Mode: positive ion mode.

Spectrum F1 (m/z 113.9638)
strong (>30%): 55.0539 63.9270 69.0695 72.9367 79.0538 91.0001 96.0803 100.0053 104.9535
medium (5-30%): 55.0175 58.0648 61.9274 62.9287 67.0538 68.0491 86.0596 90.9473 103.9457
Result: Unknown. Retention 13.9 min.

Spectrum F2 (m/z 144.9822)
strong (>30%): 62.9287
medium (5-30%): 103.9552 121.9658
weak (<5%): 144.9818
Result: Likely inorganic or metal-containing ion. Confidence 0.80. Retention 13.7 min.

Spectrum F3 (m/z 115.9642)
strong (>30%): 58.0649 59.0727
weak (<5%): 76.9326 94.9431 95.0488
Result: Reads as nickel adduct ion (NiC2H4NO+). A better scan would help confirm this. Confidence 0.85. Retention 13.8 min.

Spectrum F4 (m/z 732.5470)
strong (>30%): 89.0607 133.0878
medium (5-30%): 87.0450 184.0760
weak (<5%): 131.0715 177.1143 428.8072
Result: Tentative composition C36H78NO13+. A better scan would help confirm this. Retention 13.7 min.

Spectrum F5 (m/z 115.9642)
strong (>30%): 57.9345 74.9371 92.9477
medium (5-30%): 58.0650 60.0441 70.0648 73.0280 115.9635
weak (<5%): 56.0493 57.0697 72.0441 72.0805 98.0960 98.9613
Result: Reads as nickel adduct ion (NiC2H4NO+). Confidence 0.86. Retention 13.8 min.

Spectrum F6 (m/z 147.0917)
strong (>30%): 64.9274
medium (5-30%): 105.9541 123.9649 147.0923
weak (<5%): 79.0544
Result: Tentative composition C9H11N2+. This spectrum alone may not be enough to confirm it. Much of the strong signal is not assigned to this ion. Retention 13.8 min.

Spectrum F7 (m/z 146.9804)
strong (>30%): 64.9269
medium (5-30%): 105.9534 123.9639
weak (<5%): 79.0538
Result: Likely inorganic or metal-containing ion. A better scan would help confirm this. Confidence 0.78. Retention 13.8 min.

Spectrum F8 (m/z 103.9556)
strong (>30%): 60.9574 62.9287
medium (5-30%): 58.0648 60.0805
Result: Likely inorganic or metal-containing ion. Confidence 0.65. Retention 13.8 min.

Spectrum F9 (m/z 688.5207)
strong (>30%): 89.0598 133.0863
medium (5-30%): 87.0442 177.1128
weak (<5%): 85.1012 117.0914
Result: C34H74NO12+; most likely C34H70O12 as [M+NH4]+. No structure assigned. Confidence 0.87. Retention 13.7 min.
Structure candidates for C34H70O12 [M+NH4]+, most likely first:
- CCCCCCCCCCCCOCCOCCOCCOCCOCCOCCOCCOCCOCCOCCOCCO, p=36%
- CCCCCCCCCCC(C)OCCOCCOCCOCCOCCOCCOCCOCCOCCOCCOCCO (in silico), p=4%
- none of these, p=60%

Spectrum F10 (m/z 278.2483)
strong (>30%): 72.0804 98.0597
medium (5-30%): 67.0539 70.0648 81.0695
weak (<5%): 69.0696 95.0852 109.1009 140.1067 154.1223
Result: Likely the lipid FA 14:2 amide of pyrrolidine (C18H31NO, [M+H]+). Confidence 0.90. Retention 13.8 min.

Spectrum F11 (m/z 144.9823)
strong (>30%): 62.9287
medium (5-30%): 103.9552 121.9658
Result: Likely inorganic or metal-containing ion. Confidence 0.80. Retention 13.8 min.

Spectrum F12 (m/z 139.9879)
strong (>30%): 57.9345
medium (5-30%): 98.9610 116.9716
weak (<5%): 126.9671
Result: Likely inorganic or metal-containing ion. Confidence 0.80. Retention 13.7 min.

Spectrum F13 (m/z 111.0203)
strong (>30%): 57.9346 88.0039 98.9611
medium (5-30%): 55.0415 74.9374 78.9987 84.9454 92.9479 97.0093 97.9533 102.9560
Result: Likely inorganic or metal-containing ion. Confidence 0.80. Retention 13.7 min.

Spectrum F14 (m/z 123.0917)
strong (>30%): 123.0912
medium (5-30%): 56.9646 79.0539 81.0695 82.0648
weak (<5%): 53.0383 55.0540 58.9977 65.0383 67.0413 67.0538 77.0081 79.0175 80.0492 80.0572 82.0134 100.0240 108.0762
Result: Low-mass fragments fit 82.0648 C5H8N+, 81.0695 C6H9+, 79.0539 C6H7+. Retention 13.8 min.

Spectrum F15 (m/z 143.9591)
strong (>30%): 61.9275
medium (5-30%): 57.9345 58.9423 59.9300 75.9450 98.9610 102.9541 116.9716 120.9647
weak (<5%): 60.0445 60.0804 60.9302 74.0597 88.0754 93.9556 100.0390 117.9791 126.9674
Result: Likely inorganic or metal-containing ion. Confidence 0.80. Retention 13.8 min.

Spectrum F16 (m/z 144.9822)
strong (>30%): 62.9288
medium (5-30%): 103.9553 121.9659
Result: Likely inorganic or metal-containing ion. Confidence 0.80. Retention 13.9 min.

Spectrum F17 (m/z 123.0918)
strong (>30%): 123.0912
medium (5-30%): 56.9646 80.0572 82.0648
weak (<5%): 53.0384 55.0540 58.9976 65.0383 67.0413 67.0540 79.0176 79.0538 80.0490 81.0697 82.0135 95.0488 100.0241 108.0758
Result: Low-mass fragments fit 82.0648 C5H8N+, 79.0538 C6H7+, 55.0540 C4H7+. Retention 13.9 min.

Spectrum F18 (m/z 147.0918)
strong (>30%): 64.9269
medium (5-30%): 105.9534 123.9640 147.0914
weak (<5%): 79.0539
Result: Tentative composition C9H11N2+. This spectrum alone may not be enough to confirm it. Much of the strong signal is not assigned to this ion. Retention 13.7 min.

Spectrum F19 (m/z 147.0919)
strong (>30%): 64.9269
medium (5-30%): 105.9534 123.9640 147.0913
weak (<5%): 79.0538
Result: Tentative composition C9H11N2+. This spectrum alone may not be enough to confirm it. Much of the strong signal is not assigned to this ion. Retention 13.9 min.

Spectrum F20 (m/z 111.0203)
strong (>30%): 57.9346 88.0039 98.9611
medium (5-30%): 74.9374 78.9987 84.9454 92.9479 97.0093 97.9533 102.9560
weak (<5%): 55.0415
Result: Likely inorganic or metal-containing ion. Confidence 0.80. Retention 13.8 min.

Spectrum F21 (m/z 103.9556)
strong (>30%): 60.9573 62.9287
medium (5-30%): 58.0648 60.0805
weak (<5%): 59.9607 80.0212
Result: Likely inorganic or metal-containing ion. Confidence 0.80. Retention 13.7 min.

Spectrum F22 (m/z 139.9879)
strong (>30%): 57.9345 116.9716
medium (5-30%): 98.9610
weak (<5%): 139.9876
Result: Likely inorganic or metal-containing ion. Confidence 0.80. Retention 13.8 min.

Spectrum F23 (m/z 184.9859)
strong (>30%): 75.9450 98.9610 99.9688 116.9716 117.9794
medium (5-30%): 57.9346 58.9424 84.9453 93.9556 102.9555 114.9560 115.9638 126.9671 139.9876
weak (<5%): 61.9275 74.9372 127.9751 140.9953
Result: Likely inorganic or metal-containing ion. Confidence 0.80. Retention 13.9 min.

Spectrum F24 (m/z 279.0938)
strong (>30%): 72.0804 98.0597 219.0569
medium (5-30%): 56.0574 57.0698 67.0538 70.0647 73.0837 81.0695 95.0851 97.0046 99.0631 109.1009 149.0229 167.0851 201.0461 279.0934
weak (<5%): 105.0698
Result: Tentative composition C18H16OP+. A better scan would help confirm this. Much of the strong signal is not assigned to this ion. Retention 13.8 min.

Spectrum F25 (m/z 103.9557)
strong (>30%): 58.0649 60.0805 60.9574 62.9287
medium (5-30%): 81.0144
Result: Likely inorganic or metal-containing ion. Confidence 0.80. Retention 13.8 min.

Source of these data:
Sample origin: Piper nigrum
Run details: method: Orbitrap ID-X, LC-MS/MS
Study: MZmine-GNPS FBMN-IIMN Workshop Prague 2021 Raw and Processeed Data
